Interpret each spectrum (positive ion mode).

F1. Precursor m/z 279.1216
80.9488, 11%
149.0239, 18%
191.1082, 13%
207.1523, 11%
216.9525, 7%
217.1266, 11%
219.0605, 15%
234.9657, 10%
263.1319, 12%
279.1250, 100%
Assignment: Best ion formula, uncertain: C15H19O5+. This scan alone may not settle the call. RT 154 s.

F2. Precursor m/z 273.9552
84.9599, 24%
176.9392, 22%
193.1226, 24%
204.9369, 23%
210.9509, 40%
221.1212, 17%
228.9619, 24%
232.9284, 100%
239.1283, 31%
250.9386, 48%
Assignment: Likely inorganic or metal-containing ion. This scan alone may not settle the call. RT 153 s.

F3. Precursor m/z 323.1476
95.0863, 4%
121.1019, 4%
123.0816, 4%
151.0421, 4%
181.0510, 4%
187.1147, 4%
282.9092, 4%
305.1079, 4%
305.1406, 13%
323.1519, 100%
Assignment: Low-mass fragments fit 123.0816 C8H11O+, 121.1019 C9H13+, 95.0863 C7H11+. RT 148 s.

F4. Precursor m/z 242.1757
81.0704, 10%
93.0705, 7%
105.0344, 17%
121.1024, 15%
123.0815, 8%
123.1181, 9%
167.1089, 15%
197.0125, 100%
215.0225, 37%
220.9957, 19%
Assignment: Best ion formula, uncertain: C13H24NO3+. Some main peaks are unassigned, so the spectrum may be mixed. RT 150 s.

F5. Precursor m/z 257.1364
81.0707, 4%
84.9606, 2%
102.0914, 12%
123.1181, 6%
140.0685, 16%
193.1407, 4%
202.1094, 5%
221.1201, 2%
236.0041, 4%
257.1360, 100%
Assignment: Low-mass fragments fit 81.0707 C6H9+. RT 157 s.

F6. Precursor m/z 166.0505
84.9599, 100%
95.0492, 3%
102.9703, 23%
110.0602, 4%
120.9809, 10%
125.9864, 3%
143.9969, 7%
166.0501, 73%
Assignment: Probably not a sample metabolite as such: calcium adduct ion, CaC2H12N3O3+. RT 153 s.

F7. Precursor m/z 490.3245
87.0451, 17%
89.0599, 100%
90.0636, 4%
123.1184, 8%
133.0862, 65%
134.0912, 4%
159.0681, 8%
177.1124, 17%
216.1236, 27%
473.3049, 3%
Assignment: Best ion formula, uncertain: C21H48NO11+. RT 142 s.
Peaks:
m/z 216.1236 C10H18NO4+
m/z 177.1124 C8H17O4+
m/z 133.0862 C6H13O3+
m/z 89.0599 C4H9O2+
m/z 87.0451 C4H7O2+

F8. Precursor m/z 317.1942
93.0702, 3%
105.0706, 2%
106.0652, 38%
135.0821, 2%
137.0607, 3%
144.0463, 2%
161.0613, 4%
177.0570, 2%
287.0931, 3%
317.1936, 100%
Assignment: Low-mass fragments fit 106.0652 C7H8N+, 105.0706 C8H9+, 93.0702 C7H9+. RT 155 s.

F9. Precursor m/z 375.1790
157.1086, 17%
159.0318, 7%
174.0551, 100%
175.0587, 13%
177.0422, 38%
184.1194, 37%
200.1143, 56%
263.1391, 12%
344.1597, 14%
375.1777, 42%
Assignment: Best ion formula, uncertain: C17H23N6O4+. RT 159 s.
Peaks:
m/z 375.1777 C17H23N6O4+ precursor
m/z 344.1597 C16H20N6O3+•
m/z 263.1391 C14H19N2O3+ loss of C3H4N4O
m/z 200.1143 C7H14N5O2+ loss of C10H9NO2
m/z 184.1194 C7H14N5O+ loss of C10H9NO3
m/z 177.0422 C9H7NO3+•
m/z 174.0551 C10H8NO2+
m/z 157.1086 C6H13N4O+

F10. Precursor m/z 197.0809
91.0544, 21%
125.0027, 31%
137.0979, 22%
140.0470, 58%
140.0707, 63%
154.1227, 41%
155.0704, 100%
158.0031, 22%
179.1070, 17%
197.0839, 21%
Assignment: Ion C10H13O4+, likely [M+H]+ of C10H12O4; structure open. RT 146 s.

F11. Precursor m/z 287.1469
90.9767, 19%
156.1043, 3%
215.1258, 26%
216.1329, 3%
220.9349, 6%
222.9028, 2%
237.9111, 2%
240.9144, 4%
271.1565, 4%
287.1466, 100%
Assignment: Best ion formula, uncertain: C12H24NaO6+. RT 147 s.

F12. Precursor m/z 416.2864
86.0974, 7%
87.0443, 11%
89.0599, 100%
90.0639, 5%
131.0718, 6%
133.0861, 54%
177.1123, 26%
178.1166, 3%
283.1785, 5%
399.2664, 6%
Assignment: Ion C18H42NO9+, likely [M+NH4]+ of C18H38O9; structure open. Class: Organooxygen compounds. RT 144 s.
Ranked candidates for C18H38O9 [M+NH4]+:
3,6,9,12,15,18,21,24-octaoxahexacosan-1-ol, CCOCCOCCOCCOCCOCCOCCOCCOCCO 0.41
something else 0.59
Peaks:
m/z 177.1123 C8H17O4+
m/z 133.0861 C6H13O3+
m/z 89.0599 C4H9O2+
m/z 87.0443 C4H7O2+

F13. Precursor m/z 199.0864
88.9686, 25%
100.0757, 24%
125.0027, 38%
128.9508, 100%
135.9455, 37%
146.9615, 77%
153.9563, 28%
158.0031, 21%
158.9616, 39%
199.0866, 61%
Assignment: Not annotated. RT 157 s.

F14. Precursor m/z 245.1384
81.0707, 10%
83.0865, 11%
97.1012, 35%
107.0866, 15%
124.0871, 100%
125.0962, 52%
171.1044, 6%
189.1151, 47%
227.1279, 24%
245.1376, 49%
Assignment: Best ion formula, uncertain: C12H21O5+. RT 158 s.

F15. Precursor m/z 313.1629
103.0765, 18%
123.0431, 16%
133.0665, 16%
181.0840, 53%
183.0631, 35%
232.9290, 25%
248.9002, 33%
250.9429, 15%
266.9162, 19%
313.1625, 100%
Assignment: Best ion formula, uncertain: C14H26NaO6+. This scan alone may not settle the call. RT 153 s.

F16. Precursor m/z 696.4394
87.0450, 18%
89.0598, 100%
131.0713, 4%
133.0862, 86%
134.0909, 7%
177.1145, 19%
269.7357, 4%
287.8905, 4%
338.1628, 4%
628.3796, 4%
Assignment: Likely HO-PEG15-OH, OCCOCCOCCOCCOCCOCCOCCOCCOCCOCCOCCOCCOCCOCCOCCO (C30H62O16, [M+NH4]+). Class: Organooxygen compounds. RT 155 s.
Ranked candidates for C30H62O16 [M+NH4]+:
HO-PEG15-OH, OCCOCCOCCOCCOCCOCCOCCOCCOCCOCCOCCOCCOCCOCCOCCO 0.89
something else 0.11
Peaks:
m/z 177.1145 C11H15NO+•
m/z 133.0862 C6H13O3+
m/z 89.0598 C4H9O2+
m/z 87.0450 C4H7O2+

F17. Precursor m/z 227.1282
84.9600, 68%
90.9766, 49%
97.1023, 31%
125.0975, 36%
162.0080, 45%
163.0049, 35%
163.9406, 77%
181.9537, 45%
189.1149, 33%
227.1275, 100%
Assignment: Composition C12H19O4+; not identified further. This scan alone may not settle the call. Some main peaks are unassigned, so the spectrum may be mixed. RT 157 s.

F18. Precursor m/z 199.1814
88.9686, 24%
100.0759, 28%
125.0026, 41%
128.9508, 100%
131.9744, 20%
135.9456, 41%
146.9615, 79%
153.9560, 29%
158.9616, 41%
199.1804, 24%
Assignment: Best ion formula, uncertain: C11H23N2O+. This spectrum alone may not be enough to confirm it. Some main peaks are unassigned, so the spectrum may be mixed. RT 160 s.

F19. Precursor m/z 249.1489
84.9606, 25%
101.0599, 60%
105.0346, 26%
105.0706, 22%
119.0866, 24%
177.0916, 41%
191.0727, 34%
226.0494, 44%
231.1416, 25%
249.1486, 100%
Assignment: Composition C15H21O3+; not identified further. RT 157 s.

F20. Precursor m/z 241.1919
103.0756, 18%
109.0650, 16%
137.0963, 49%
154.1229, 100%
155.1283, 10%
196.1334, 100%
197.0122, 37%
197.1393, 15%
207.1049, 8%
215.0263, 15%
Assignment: Ion C13H25N2O2+, likely [M+NH4]+ of C13H21NO2; structure open. RT 143 s.
Peaks:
m/z 196.1334 C11H18NO2+ loss of C2H7N
m/z 154.1229 C9H16NO+ loss of C4H9NO
m/z 137.0963 C9H13O+ loss of C4H12N2O
m/z 109.0650 C7H9O+ loss of C6H16N2O
m/z 103.0756 C5H11O2+ loss of C8H14N2

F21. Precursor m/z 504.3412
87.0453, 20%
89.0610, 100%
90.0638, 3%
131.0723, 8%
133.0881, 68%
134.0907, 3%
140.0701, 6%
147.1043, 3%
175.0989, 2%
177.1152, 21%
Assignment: Best ion formula, uncertain: C22H50NO11+. This scan alone may not settle the call. RT 154 s.

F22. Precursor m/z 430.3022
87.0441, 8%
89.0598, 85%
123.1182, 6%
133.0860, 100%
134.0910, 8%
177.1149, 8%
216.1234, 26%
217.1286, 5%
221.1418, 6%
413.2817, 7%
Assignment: Best ion formula, uncertain: C19H44NO9+. RT 158 s.
Peaks:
m/z 216.1234 C10H18NO4+
m/z 133.0860 C6H13O3+
m/z 89.0598 C4H9O2+
m/z 87.0441 C4H7O2+

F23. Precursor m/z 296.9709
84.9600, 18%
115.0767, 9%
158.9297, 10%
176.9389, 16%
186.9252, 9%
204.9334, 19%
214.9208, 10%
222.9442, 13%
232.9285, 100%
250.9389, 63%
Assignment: Likely inorganic or metal-containing ion. RT 148 s.

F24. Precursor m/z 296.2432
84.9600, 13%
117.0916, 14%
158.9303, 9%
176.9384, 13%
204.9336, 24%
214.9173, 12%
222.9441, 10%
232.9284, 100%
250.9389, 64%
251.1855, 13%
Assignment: Likely inorganic or metal-containing ion. This scan alone may not settle the call. RT 147 s.

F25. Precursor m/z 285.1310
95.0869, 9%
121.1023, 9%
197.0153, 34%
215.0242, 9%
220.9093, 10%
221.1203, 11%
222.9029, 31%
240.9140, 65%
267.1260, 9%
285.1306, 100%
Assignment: Low-mass fragments fit 121.1023 C9H13+. RT 158 s.

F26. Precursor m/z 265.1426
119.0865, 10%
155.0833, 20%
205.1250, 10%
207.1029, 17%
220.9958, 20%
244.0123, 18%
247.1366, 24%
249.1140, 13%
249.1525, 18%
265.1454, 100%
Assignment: Best ion formula, uncertain: C15H21O4+. RT 153 s.

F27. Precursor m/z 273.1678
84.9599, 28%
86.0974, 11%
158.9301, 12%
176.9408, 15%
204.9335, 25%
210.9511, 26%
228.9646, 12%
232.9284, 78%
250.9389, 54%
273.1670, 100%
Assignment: Likely inorganic or metal-containing ion. RT 151 s.

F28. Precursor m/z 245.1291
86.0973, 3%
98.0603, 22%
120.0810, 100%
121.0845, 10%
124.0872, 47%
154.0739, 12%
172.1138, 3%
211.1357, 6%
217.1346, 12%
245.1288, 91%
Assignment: [M+H]+ of C14H16N2O2; a weak lead is cyclo(L-Phe-D-Pro), O=C1NC(Cc2ccccc2)C(=O)N2CCCC12 or something close to it. Class: Carboxylic acids and derivatives. RT 146 s.
Ranked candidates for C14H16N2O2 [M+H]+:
cyclo(L-Phe-D-Pro), O=C1NC(Cc2ccccc2)C(=O)N2CCCC12 0.68
something else 0.32
Peaks:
m/z 245.1288 C14H17N2O2+ precursor
m/z 217.1346 C13H17N2O+ loss of CO
m/z 154.0739 C7H10N2O2+•
m/z 120.0810 C8H10N+ loss of C6H7NO2
m/z 98.0603 C5H8NO+ loss of C9H9NO

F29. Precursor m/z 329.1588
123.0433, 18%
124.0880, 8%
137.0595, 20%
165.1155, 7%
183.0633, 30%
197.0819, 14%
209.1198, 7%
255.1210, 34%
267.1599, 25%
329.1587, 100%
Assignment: Best ion formula, uncertain: C14H26NaO7+. This scan alone may not settle the call. RT 160 s.
Peaks:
m/z 329.1587 C14H26NaO7+ precursor
m/z 255.1210 C11H20NaO5+ loss of C3H6O2
m/z 183.0633 C7H12NaO4+ loss of C7H14O3
m/z 137.0595 C8H9O2+ loss of C6H17NaO5
m/z 123.0433 C7H7O2+

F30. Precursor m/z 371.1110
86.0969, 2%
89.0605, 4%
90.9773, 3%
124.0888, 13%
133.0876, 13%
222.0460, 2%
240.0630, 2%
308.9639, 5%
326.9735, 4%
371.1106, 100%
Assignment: Low-mass fragments fit 89.0605 C4H9O2+, 86.0969 C5H12N+. RT 144 s.

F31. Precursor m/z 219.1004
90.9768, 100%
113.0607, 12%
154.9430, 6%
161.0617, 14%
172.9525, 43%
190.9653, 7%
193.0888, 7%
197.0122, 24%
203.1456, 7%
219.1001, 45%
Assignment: Composition C13H15O3+; not identified further. This scan alone may not settle the call. Some main peaks are unassigned, so the spectrum may be mixed. RT 150 s.

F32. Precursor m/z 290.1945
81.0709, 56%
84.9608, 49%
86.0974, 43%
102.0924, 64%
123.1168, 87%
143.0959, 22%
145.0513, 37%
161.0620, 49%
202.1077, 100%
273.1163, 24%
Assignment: Best ion formula, uncertain: C14H28NO5+. This scan alone may not settle the call. RT 160 s.

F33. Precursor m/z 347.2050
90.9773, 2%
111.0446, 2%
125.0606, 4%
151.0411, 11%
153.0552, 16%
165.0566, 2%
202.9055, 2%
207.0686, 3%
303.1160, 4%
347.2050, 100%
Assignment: Composition C15H32NaO7+; not identified further. Another ion of the same compound would help confirm this. RT 146 s.

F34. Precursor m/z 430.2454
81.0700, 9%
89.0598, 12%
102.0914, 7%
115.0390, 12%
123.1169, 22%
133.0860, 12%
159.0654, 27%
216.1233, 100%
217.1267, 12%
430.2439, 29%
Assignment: Likely COC(=O)CCC(=O)OCCN1C(C)(C)CC(OC(=O)CCC(=O)OC)CC1(C)C (C21H35NO8, [M+H]+). Class: Carboxylic acids and derivatives. RT 155 s.
Ranked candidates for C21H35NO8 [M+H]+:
COC(=O)CCC(=O)OCCN1C(C)(C)CC(OC(=O)CCC(=O)OC)CC1(C)C 0.78
something else 0.22
Peaks:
m/z 430.2439 C21H36NO8+ precursor
m/z 216.1233 C10H18NO4+
m/z 159.0654 C7H11O4+
m/z 133.0860 C6H13O3+
m/z 123.1169 C9H15+
m/z 115.0390 C5H7O3+
m/z 102.0914 C5H12NO+
m/z 89.0598 C4H9O2+
m/z 81.0700 C6H9+

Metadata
Source: Zea mays
Instrument: Q-Exactive
Preparation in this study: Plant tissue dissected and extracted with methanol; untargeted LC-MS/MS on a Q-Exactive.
Treatment: untreated control
Extract: methanol
Material: corn plant tissue
Title: Corn-Bacillus Interaction V
Tags: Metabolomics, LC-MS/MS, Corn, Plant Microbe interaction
